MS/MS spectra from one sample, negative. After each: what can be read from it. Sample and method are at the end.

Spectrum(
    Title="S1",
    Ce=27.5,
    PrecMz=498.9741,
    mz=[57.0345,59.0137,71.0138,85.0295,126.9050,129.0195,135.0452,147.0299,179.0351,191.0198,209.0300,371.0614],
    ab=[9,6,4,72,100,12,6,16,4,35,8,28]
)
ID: Low-mass fragments fit 129.0195 C5H5O4-, 85.0295 C4H5O2-, 59.0137 C2H3O2-, 57.0345 C3H5O-.

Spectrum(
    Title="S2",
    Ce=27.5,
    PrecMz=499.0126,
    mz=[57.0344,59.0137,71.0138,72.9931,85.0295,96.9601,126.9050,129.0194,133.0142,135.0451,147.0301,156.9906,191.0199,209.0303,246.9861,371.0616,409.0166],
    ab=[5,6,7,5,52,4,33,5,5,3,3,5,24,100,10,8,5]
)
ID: Low-mass fragments fit 85.0295 C4H5O2-, 71.0138 C3H3O2-, 59.0137 C2H3O2-.

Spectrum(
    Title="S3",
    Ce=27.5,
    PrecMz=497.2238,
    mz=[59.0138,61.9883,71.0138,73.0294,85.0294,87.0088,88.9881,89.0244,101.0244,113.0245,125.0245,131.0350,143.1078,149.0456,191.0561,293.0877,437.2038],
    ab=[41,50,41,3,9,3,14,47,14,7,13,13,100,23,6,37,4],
    label=["C2H3O2-","","C3H3O2-","","C4H5O2-","","C2HO4-","C3H5O3-","C4H5O3-","C5H5O3-","C6H5O3-","C5H7O4-","C8H15O2-","C5H9O5-","C7H11O6-","C11H17O9-",""]
)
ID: Ion formula probably C21H37O13-.

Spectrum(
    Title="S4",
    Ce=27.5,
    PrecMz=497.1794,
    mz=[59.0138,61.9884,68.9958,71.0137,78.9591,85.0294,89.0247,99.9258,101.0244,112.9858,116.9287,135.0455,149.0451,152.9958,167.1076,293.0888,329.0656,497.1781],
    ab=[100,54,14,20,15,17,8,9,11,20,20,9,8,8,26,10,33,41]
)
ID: Low-mass fragments fit 101.0244 C4H5O3-, 89.0247 C3H5O3-, 85.0294 C4H5O2-, 71.0137 C3H3O2-, 59.0138 C2H3O2-.

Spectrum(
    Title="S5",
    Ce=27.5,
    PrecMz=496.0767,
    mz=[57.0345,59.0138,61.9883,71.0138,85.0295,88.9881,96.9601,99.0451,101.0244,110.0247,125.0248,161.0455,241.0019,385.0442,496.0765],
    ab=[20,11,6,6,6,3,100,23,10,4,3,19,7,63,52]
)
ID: Low-mass fragments fit 101.0244 C4H5O3-, 99.0451 C5H7O2-, 85.0295 C4H5O2-, 71.0138 C3H3O2-, 59.0138 C2H3O2-, 57.0345 C3H5O-.

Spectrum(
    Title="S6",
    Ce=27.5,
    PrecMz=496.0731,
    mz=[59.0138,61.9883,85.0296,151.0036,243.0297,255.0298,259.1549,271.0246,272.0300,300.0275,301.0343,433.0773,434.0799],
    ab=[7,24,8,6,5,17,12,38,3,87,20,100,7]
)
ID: Low-mass fragments fit 85.0296 C4H5O2-, 59.0138 C2H3O2-.

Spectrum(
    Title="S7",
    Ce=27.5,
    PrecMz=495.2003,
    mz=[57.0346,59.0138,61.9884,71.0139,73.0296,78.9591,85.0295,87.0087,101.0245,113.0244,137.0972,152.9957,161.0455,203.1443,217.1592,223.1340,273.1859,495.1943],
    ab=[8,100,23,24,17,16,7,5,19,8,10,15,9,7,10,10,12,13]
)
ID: Low-mass fragments fit 137.0972 C9H13O-, 113.0244 C5H5O3-, 101.0245 C4H5O3-, 87.0087 C3H3O3-, 85.0295 C4H5O2-, 73.0296 C3H5O2-, 71.0139 C3H3O2-, 59.0138 C2H3O2-, 57.0346 C3H5O-.

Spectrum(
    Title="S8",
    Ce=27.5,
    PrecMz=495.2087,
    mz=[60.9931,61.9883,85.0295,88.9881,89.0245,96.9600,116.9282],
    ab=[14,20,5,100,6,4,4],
    label=["CHO3-","","C4H5O2-","C2HO4-","C3H5O3-","",""]
)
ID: Ion formula probably C21H35O13-.

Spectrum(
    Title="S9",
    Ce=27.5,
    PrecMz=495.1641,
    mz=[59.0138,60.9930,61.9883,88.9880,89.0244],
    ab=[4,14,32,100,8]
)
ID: Low-mass fragments fit 89.0244 C3H5O3-.

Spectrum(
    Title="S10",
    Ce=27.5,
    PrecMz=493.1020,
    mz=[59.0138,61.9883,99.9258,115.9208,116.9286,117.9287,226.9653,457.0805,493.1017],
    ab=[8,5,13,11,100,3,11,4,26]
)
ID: Likely inorganic or metal-containing ion.

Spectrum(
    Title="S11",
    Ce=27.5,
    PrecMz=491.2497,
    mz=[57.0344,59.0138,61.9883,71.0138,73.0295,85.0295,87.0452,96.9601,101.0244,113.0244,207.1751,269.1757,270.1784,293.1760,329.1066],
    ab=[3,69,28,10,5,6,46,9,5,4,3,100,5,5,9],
    label=["","C2H3O2-","","C3H3O2-","C3H5O2-","C4H5O2-","C4H7O2-","","C4H5O3-","","","C15H25O4-","","C17H25O4-",""]
)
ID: Ion formula probably C23H39O11-.

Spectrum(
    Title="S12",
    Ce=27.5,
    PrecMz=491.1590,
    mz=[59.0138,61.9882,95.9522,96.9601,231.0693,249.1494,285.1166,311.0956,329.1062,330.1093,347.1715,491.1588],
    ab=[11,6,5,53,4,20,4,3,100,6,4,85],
    label=["C2H3O2-","","","HO4S-","","C15H21O3-","C14H21O4S-","","C15H21O6S-","","","precursor"]
)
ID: Ion formula probably C21H31O11S-.

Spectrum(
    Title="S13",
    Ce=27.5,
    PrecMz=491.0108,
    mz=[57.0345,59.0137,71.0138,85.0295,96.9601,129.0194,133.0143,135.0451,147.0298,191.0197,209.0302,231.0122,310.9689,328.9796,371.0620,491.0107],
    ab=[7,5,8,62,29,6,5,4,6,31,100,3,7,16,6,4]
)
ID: Low-mass fragments fit 85.0295 C4H5O2-, 71.0138 C3H3O2-, 59.0137 C2H3O2-, 57.0345 C3H5O-.

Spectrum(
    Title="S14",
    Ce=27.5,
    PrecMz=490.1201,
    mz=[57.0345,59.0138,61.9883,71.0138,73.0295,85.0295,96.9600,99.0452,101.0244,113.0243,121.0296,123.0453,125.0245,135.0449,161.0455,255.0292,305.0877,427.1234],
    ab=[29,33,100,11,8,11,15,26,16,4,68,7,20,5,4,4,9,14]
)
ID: Low-mass fragments fit 125.0245 C6H5O3-, 123.0453 C7H7O2-, 101.0244 C4H5O3-, 99.0452 C5H7O2-, 85.0295 C4H5O2-, 73.0295 C3H5O2-, 71.0138 C3H3O2-, 59.0138 C2H3O2-, 57.0345 C3H5O-.

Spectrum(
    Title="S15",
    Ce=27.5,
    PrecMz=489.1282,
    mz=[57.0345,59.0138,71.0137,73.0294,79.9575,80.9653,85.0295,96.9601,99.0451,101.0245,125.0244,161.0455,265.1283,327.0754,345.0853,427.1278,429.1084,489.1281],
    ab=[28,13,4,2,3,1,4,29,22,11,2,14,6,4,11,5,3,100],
    label=["C3H5O-","C2H3O2-","C3H3O2-","C3H5O2-","","HO3S-","C4H5O2-","HO4S-","C5H7O2-","C4H5O3-","C6H5O3-","C6H9O5-","C15H21O2S-","C11H19O9S-","","C16H27O11S-","C15H25O12S-","precursor"]
)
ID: Ion formula probably C17H29O14S-.
Candidates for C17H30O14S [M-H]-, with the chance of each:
  COC1COC(C(=O)O)C(OC2OC(COS(=O)(=O)O)C(OC)C(OC)C2OC)C1OC (0.21)
  none of these (0.79)

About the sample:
Species named by the depositors: Begonia cucullata
Instrument: Q Exactive
Data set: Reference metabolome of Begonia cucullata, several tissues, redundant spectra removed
